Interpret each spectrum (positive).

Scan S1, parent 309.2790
vs (above 70% of base peak): 67.054 [C5H7+],81.070 [C6H9+],95.086 [C7H11+],292.227
s (30-70%): 57.070 [C4H9+],69.070 [C5H9+],83.086 [C6H11+],97.101 [C7H13+],109.101 [C8H13+],207.065,245.227 [C18H29+],263.237 [C18H31O+],278.992,291.196
-> Ion formula C20H37O2+; adduct and structure open. (p = 1.00). Eluted at 0.2 min.

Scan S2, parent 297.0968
vs (above 70% of base peak): 183.065 [C9H11O4+]
s (30-70%): 278.248,297.100 [C14H17O7+ (precursor)]
w (below 10%): 81.070,95.086 [C7H11+],99.081,139.039 [C7H7O3+],139.075 [C8H11O2+],184.069,203.107,213.076,256.264,261.150,279.254
-> Best ion formula, uncertain: C14H17O7+. The call may need more than this one scan. (p = 0.60). Eluted at 4.2 min.
Chance of each structure for C14H16O7 [M+H]+: O=C(O)CC(=O)OC(CCc1ccc(O)cc1)CC(=O)O (in silico) 0.11 | something else 0.89

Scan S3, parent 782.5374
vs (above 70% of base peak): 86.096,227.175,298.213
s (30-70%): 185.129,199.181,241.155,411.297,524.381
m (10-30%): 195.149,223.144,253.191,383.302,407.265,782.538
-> Low-mass fragments fit 86.096 C5H12N+. No formula scored well. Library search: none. Eluted at 5.0 min.

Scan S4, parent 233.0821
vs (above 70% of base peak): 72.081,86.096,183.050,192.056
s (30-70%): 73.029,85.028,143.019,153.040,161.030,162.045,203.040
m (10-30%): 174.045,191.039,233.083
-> Low-mass fragments fit 85.028 C4H5O2+, 73.029 C3H5O2+. No formula scored well. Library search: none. Eluted at 0.2 min.

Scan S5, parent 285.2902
vs (above 70% of base peak): 240.232 [C15H30NO+],285.290 [C17H37N2O+ (precursor)]
m (10-30%): 241.236
w (below 10%): 81.070,86.096,95.086,107.086,109.101,183.174,267.174
-> [M+H]+ of C17H36N2O; probably N-[3-(Dimethylamino)propyl]dodecanamide, CCCCCCCCCCCC(=O)NCCCN(C)C or a near isomer. Likely class: Fatty Acyls. (p = 0.90). Eluted at 5.2 min.
Chance of each structure for C17H36N2O [M+H]+: N-[3-(Dimethylamino)propyl]dodecanamide, CCCCCCCCCCCC(=O)NCCCN(C)C 0.90 | something else 0.10

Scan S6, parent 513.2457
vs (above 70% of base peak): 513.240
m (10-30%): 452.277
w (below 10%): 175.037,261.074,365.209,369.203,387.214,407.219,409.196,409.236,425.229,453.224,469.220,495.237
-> Precursor loses C2H4O2 to 453.224. No formula scored well. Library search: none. Eluted at 5.5 min.

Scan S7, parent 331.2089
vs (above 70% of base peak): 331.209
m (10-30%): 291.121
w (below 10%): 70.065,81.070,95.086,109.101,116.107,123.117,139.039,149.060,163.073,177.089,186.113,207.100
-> Low-mass fragments fit 123.117 C9H15+, 116.107 C6H14NO+, 109.101 C8H13+, 95.086 C7H11+, 81.070 C6H9+, 70.065 C4H8N+. Possible markers: 70.065 (proline immonium). No formula scored well. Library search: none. Eluted at 3.7 min.

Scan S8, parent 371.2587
vs (above 70% of base peak): 81.070 [C6H9+],95.086 [C7H11+],147.065
s (30-70%): 71.086 [C5H11+],93.070 [C7H9+],101.060 [C5H9O2+],107.086 [C8H11+],109.101 [C8H13+],111.044 [C6H7O2+],119.086 [C9H11+],121.101,129.055 [C6H9O3+],147.117 [C11H15+],159.117 [C12H15+]
-> Best ion formula, uncertain: C24H35O3+. (p = 0.59). Eluted at 5.3 min.

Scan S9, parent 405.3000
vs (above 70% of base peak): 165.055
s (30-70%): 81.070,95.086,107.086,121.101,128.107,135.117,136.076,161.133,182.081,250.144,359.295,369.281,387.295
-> Precursor loses CH2O2 to 359.295. Low-mass fragments fit 161.133 C12H17+, 136.076 C8H10NO+, 135.117 C10H15+, 128.107 C7H14NO+, 107.086 C8H11+, 95.086 C7H11+, 81.070 C6H9+. Possible markers: 136.076 (tyrosine immonium). No formula scored well. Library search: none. Eluted at 5.2 min.

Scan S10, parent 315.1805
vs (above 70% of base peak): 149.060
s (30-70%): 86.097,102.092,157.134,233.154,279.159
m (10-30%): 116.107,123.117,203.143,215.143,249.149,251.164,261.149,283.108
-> Precursor loses 2 H2O to 279.159, 3 H2O to 261.149, CH2O2 + H2O to 251.164. Low-mass fragments fit 157.134 C8H17N2O+, 123.117 C9H15+, 116.107 C6H14NO+, 102.092 C5H12NO+, 86.097 C5H12N+. Possible markers: 86.097 (leucine or isoleucine immonium). No formula scored well. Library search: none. Eluted at 2.9 min.

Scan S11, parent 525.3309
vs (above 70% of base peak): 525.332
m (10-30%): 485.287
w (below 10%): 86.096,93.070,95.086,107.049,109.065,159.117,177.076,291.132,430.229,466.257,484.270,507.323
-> Best ion formula, uncertain: C29H46N2NaO5+. This ion alone may not settle the call. Eluted at 4.8 min.

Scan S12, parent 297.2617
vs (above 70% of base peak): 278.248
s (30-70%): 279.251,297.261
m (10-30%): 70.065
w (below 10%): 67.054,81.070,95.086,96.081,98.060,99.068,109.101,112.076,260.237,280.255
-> Ion formula C18H34NO2+; adduct and structure open. The selected precursor is its M+1 isotope peak. (p = 0.91). Eluted at 5.0 min.

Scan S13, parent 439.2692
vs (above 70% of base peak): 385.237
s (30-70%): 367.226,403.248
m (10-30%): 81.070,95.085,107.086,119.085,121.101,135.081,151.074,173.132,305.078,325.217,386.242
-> Precursor loses 2 H2O to 403.248, 3 H2O to 385.237. Low-mass fragments fit 173.132 C13H17+, 135.081 C9H11O+, 119.085 C9H11+, 107.086 C8H11+, 95.085 C7H11+, 81.070 C6H9+. No formula scored well. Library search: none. Eluted at 3.3 min.

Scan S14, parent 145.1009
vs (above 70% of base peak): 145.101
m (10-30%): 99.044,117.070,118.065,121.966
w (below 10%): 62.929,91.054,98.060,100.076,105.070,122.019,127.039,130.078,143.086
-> Ion formula C11H13+; adduct and structure open. A better scan would help confirm this. Eluted at 5.6 min.

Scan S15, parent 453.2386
vs (above 70% of base peak): 134.096 [C9H12N+],180.102 [C10H14NO2+]
m (10-30%): 136.076 [C8H10NO+],178.086 [C10H12NO2+],436.246
w (below 10%): 69.070,107.049,109.101,135.100,181.105,204.138,246.149 [C15H20NO2+],365.207,409.240
-> Best ion formula, uncertain: C26H33N2O5+. (p = 0.80). Eluted at 5.5 min.

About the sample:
Source: Alternaria
Instrument: Q Exactive
Run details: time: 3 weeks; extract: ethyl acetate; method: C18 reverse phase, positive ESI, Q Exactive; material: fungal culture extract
Title: Chemical and Genetic Fungal Diversity
